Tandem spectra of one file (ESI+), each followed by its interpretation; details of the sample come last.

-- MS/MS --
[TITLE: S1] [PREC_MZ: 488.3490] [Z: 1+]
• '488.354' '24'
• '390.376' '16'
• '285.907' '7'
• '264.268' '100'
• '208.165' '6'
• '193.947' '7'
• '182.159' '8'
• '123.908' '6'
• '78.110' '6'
Tentatively the lipid CerP 26:1;O2 (C26H52NO6P, [M+H-H2O]+). Confidence 0.51. Eluted at 17.2 min.
Peaks:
- 488.354 = precursor
- 264.268 = C18H34N+

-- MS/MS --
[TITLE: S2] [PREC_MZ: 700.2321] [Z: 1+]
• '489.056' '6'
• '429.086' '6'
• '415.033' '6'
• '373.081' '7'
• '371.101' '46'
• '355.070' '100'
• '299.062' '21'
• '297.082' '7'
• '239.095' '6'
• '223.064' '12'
Likely siloxane background ion. Confidence 0.95. Eluted at 17.4 min.

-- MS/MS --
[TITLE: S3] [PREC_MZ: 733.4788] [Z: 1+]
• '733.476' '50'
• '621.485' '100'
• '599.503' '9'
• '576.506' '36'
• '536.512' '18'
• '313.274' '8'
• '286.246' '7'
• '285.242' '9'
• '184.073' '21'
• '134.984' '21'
Ion formula C40H71NaO8P+; adduct and structure open. This ion alone may not settle the call. Eluted at 17.1 min.

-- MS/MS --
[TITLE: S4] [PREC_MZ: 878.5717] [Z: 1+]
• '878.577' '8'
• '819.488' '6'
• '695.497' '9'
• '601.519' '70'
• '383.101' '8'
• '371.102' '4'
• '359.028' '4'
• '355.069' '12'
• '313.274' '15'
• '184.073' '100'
Best ion formula, uncertain: C45H85NO13P+. This scan alone may not settle the call. Confidence 0.64. Eluted at 17.1 min.
Peaks:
- 878.577 = precursor
- 601.519 = C39H69O4+
- 313.274 = C19H37O3+

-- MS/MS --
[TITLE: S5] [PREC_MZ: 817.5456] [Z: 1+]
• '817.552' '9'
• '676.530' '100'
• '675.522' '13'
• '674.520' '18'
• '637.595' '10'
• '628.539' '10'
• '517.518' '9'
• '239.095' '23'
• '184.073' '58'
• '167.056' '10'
Best ion formula, uncertain: C46H78N2O8P+. This ion alone may not settle the call. Confidence 0.60. Eluted at 17.2 min.
Peaks:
- 817.552 = precursor
- 676.530 = C44H70NO4+

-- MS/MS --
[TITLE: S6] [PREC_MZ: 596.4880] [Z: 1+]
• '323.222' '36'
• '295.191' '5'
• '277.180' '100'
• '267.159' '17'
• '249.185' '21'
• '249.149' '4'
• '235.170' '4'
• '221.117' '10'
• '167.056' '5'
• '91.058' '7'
Ranked ion formulas (unconfirmed): C35H66NO6+ (81% of fragment height). If right, neutral C35H62O6, [M+NH4]+. Assuming C35H66NO6+: fragments: 323.222 C19H31O4+, 295.191 C17H27O4+, 277.180 C17H25O3+, 267.159 C15H23O4+, 249.185 C16H25O2+, 221.117 C13H17O3+, 167.056 C5H11O6+. Eluted at 17.2 min.

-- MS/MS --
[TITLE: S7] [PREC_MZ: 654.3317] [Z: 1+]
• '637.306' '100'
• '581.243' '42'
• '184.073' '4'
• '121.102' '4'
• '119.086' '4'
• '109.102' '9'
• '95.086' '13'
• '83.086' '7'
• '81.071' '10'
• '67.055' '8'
Likely formula C33H50O8P2 ([M+NH4]+, ion C33H54NO8P2+). This scan alone may not settle the call. Confidence 0.75. Eluted at 17.2 min.
Chance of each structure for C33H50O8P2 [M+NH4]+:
- 0.32 CC(C)(C)c1ccc(OP2(=O)OCC3(CO2)COP(=O)(Oc2ccc(C(C)(C)C)cc2C(C)(C)C)OC3)c(C(C)(C)C)c1
- 0.04 CC(C)(C)c1cccc(C(C)(C)C)c1OP1(=O)OCC2(CO1)COP(=O)(Oc1c(C(C)(C)C)cccc1C(C)(C)C)OC2 (in silico)
- 0.64 not listed
Peaks:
- 637.306 = C33H51O8P2+ (loss of NH3)
- 581.243 = C29H43O8P2+ (loss of C4H11N)
- 121.102 = C9H13+
- 109.102 = C8H13+
- 95.086 = C7H11+
- 83.086 = C6H11+
- 81.071 = C6H9+
- 67.055 = C5H7+

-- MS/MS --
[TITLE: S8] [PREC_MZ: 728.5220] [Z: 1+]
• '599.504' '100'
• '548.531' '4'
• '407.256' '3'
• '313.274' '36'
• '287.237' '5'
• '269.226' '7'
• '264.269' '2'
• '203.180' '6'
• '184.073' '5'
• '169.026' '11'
[M+NH4]+ of C40H71O8P; probably CCC=CCC=CCC=CCC=CCCCCCCC(=O)OC(COC(=O)CCCCCCCCCCCCCCC)COP(=O)(O)OC or a near isomer. Confidence 0.77. Eluted at 17.0 min.
Peaks:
- 599.504 = C39H67O4+
- 313.274 = C19H37O3+
- 287.237 = C20H31O+
- 269.226 = C20H29+
- 203.180 = C15H23+
- 169.026 = C4H10O5P+

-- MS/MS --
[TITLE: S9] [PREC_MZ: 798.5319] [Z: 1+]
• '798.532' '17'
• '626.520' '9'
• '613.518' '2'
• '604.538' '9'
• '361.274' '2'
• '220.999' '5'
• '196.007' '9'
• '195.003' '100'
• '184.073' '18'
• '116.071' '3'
Best ion formula, uncertain: C42H79NaO10P+. Eluted at 17.4 min.

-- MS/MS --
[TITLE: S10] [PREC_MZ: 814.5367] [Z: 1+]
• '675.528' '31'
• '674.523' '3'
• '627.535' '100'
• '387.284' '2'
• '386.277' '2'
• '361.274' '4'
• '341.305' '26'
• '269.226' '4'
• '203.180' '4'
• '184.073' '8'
Best ion formula, uncertain: C47H77NO8P+. Confidence 0.62. Eluted at 17.4 min.
Peaks:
- 627.535 = C41H71O4+
- 341.305 = C21H41O3+

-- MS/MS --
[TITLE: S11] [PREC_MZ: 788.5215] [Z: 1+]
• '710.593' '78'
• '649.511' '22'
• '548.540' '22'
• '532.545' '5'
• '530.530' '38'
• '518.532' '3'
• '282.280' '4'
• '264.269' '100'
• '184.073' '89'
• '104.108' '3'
Best ion formula, uncertain: C45H75NO8P+. Confidence 0.56. Eluted at 17.2 min.
Peaks:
- 548.540 = C36H70NO2+
- 532.545 = C36H70NO+
- 530.530 = C36H68NO+
- 264.269 = C18H34N+

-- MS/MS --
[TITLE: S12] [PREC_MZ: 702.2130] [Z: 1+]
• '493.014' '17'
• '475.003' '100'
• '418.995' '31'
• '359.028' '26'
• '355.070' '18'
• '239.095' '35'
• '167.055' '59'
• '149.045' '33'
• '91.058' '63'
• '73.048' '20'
Likely siloxane background ion. Confidence 0.95. Eluted at 17.1 min.

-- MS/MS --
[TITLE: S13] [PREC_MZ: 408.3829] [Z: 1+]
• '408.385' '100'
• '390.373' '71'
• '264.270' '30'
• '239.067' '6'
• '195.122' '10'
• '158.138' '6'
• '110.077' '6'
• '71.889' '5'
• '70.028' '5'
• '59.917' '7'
Ion formula C26H50NO2+; adduct and structure open. This scan alone may not settle the call. Confidence 0.97. Eluted at 17.2 min.
Peaks:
- 408.385 = precursor
- 390.373 = C26H48NO+ (loss of H2O)
- 70.028 = C3H4NO+

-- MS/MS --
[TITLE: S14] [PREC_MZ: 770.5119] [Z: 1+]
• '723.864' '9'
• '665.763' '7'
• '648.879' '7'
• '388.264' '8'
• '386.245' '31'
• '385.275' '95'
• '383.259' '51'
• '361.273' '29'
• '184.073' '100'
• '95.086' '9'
Tentatively the lipid PE 40:8 (C45H74NO8P, [M+H-H2O]+). Confidence 0.51. Eluted at 16.9 min.
Peaks:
- 388.264 = C27H34NO+
- 386.245 = C20H37NO4P+
- 385.275 = C25H37O3+
- 383.259 = C25H35O3+
- 361.273 = C23H37O3+
- 95.086 = C7H11+

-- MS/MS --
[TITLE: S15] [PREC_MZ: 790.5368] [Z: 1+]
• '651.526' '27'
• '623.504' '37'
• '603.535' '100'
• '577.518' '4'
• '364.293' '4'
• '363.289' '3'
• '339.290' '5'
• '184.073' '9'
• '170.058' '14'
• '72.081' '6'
Probably PE 40:7, C45H76NO8P, as [M+H]+. Confidence 0.78. Eluted at 17.4 min.
Peaks:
- 603.535 = C39H71O4+
- 339.290 = C21H39O3+
- 170.058 = C4H13NO4P+
- 72.081 = C4H10N+

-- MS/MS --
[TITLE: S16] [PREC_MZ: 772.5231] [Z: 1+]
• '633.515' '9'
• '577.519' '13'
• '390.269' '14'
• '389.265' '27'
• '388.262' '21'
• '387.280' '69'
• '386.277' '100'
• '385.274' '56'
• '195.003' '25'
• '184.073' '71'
Best ion formula, uncertain: C45H75NO7P+. This scan alone may not settle the call. Confidence 0.79. Eluted at 17.4 min.
Peaks:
- 577.519 = C37H69O4+
- 388.262 = C20H39NO4P+
- 385.274 = C25H37O3+

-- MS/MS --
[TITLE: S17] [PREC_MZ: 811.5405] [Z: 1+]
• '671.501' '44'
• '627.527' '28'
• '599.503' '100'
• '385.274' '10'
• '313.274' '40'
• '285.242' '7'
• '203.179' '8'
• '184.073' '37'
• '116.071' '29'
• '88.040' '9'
Low-mass fragments fit 116.071 C5H10NO2+, 88.040 C3H6NO2+. Eluted at 17.0 min.

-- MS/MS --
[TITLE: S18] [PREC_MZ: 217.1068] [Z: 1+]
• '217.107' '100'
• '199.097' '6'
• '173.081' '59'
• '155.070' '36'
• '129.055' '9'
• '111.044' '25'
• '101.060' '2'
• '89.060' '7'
[M+H]+ of C10H16O5; best candidate, uncertain: Lactone G (AA-DEG), O=C1CCCCC(=O)OCCOCCO1. This scan alone may not settle the call. Confidence 0.58. Eluted at 17.1 min.
Chance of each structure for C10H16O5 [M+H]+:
- 0.58 Lactone G (AA-DEG), O=C1CCCCC(=O)OCCOCCO1
- 0.42 not listed
Peaks:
- 217.107 = precursor
- 199.097 = C10H15O4+ (loss of H2O)
- 173.081 = C8H13O4+ (loss of C2H4O)
- 155.070 = C8H11O3+ (loss of C2H6O2)
- 129.055 = C6H9O3+ (loss of C4H8O2)
- 111.044 = C6H7O2+
- 101.060 = C5H9O2+
- 89.060 = C4H9O2+

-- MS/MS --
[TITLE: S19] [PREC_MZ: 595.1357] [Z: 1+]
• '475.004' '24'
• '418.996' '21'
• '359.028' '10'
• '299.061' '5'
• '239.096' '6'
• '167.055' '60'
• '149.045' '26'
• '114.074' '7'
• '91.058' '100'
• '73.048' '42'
Likely siloxane background ion. Confidence 0.95. Eluted at 17.1 min.

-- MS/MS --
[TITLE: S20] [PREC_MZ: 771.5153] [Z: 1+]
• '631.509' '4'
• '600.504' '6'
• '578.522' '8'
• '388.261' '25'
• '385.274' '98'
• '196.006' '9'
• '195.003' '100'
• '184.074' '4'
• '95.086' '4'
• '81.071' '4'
Best ion formula, uncertain: C40H77NaO10P+. Eluted at 17.4 min.
Peaks:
- 631.509 = C36H72O6P+
- 388.261 = C24H36O4+•
- 385.274 = C25H37O3+
- 195.003 = C3H9NaO6P+

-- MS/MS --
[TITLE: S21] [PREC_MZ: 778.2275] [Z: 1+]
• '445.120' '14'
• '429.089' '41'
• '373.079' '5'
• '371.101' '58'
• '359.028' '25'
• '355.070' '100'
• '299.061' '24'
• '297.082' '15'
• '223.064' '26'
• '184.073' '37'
Likely siloxane background ion. Confidence 0.95. Eluted at 17.1 min.

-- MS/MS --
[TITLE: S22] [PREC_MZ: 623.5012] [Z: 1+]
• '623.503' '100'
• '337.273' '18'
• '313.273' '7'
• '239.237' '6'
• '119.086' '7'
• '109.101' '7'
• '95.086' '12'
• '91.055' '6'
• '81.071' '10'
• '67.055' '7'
Best ion formula, uncertain: C41H67O4+. Eluted at 17.2 min.
Peaks:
- 623.503 = precursor
- 337.273 = C21H37O3+
- 313.273 = C19H37O3+
- 239.237 = C16H31O+
- 119.086 = C9H11+
- 109.101 = C8H13+
- 95.086 = C7H11+
- 91.055 = C7H7+
- 81.071 = C6H9+
- 67.055 = C5H7+

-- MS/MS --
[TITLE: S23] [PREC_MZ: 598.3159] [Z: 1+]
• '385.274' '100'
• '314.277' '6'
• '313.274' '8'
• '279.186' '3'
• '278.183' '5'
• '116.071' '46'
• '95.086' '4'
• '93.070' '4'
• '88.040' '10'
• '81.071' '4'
Low-mass fragments fit 116.071 C5H10NO2+, 88.040 C3H6NO2+. Eluted at 17.2 min.

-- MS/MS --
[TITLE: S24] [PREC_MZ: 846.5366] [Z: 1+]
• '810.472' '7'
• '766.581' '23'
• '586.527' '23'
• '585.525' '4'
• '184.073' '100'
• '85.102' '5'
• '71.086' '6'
Neutral losses: SO3 to 766.581. Low-mass fragments fit 85.102 C6H13+. Eluted at 17.0 min.

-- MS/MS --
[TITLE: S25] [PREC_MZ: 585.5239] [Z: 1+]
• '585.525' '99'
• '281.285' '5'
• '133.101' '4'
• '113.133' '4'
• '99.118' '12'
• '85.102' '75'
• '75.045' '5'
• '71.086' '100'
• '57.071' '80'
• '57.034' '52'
Low-mass fragments fit 99.118 C7H15+, 85.102 C6H13+, 75.045 C3H7O2+. Eluted at 17.0 min.

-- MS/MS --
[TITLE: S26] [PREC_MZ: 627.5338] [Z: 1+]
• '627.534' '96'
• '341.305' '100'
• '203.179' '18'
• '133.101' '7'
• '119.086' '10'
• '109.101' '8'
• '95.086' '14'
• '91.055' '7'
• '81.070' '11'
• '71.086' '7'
Best ion formula, uncertain: C41H71O4+. Eluted at 17.3 min.
Peaks:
- 627.534 = precursor
- 341.305 = C21H41O3+
- 203.179 = C15H23+
- 133.101 = C10H13+
- 119.086 = C9H11+
- 109.101 = C8H13+
- 95.086 = C7H11+
- 91.055 = C7H7+
- 81.070 = C6H9+
- 71.086 = C5H11+

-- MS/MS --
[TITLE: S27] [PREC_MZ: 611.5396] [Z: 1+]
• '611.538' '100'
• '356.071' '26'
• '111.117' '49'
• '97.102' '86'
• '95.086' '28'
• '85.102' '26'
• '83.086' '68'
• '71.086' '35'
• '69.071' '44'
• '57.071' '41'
Ranked ion formulas (unconfirmed): C41H71O3+ (71% of fragment height). If right, neutral C41H70O3, [M+H]+. Assuming C41H71O3+: fragment formulas: 111.117 C8H15+, 97.102 C7H13+, 95.086 C7H11+, 85.102 C6H13+, 83.086 C6H11+, 71.086 C5H11+, 69.071 C5H9+, 57.071 C4H9+. Eluted at 17.1 min.

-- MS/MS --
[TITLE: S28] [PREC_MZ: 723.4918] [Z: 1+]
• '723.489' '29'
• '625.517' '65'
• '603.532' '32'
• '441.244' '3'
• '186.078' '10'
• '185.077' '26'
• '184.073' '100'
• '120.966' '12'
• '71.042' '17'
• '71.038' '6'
Neutral losses: H3PO4 to 625.517. Ranked ion formulas (unconfirmed): C36H72N2O10P+ (67% of fragment height). Eluted at 17.1 min.

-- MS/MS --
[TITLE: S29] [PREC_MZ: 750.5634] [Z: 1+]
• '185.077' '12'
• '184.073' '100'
Tentatively the lipid PS O-34:0 (C40H80NO9P, [M+H]+). Confidence 0.64. Eluted at 17.0 min.

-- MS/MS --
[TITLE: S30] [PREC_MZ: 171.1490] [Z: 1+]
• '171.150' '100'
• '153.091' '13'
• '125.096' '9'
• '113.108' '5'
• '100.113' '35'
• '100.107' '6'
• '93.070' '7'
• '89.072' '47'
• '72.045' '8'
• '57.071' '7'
Likely formula C9H18N2O ([M+H]+, ion C9H19N2O+). Confidence 0.87. Eluted at 17.1 min.
Peaks:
- 171.150 = precursor
- 125.096 = C8H13O+ (loss of CH6N2)
- 113.108 = C6H13N2+ (loss of C3H6O)
- 100.113 = C6H14N+ (loss of C3H5NO)
- 93.070 = C7H9+ (loss of C2H10N2O)
- 89.072 = C3H9N2O+ (loss of C6H10)
- 72.045 = C3H6NO+ (loss of C6H13N)
- 57.071 = C4H9+

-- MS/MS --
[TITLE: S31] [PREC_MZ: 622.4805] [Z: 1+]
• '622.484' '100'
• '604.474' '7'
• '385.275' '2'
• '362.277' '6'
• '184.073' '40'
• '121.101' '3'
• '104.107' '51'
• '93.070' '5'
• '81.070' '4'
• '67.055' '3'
Probably PC O-25:0, C33H68NO7P, as [M+H]+. Confidence 0.75. Eluted at 16.9 min.
Peaks:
- 622.484 = precursor
- 121.101 = C9H13+
- 104.107 = C5H14NO+
- 93.070 = C7H9+
- 81.070 = C6H9+
- 67.055 = C5H7+

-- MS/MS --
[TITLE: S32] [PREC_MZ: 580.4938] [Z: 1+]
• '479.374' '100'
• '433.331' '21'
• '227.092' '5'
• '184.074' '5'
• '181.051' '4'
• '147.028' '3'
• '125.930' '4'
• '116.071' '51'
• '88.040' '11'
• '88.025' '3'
Ranked ion formulas (unconfirmed): C35H66NO5+ (72% of fragment height). Assuming C35H66NO5+: fragment formulas: 479.374 C29H51O5+, 227.092 C11H15O5+, 181.051 C9H9O4+. Eluted at 17.2 min.

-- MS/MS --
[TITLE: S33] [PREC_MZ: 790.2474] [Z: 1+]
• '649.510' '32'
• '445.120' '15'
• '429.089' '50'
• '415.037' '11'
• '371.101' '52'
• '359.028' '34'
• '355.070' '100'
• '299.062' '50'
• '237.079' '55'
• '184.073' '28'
Likely siloxane background ion. Confidence 0.95. Eluted at 17.1 min.

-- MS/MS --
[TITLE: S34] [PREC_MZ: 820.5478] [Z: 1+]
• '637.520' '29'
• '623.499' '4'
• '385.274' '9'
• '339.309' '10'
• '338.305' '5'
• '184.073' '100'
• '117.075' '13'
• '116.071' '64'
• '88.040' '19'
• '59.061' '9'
Probably PC 38:7;O, C46H78NO9P, as [M+H]+. Confidence 0.74. Eluted at 17.2 min.
Peaks:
- 637.520 = C42H69O4+
- 623.499 = C34H72O7P+
- 385.274 = C25H37O3+
- 338.305 = C21H40NO2+
- 116.071 = C5H10NO2+
- 88.040 = C3H6NO2+

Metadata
Species: Mus musculus
Instrument: Q Exactive
Genotype: wild type
Extract: chloroform lipid extract, 3x diluted
Material: whole brain
Dataset: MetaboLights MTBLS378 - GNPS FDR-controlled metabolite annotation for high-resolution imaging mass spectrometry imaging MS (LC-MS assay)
Tags: GNPS Metabolomics MetaboLights
Accession: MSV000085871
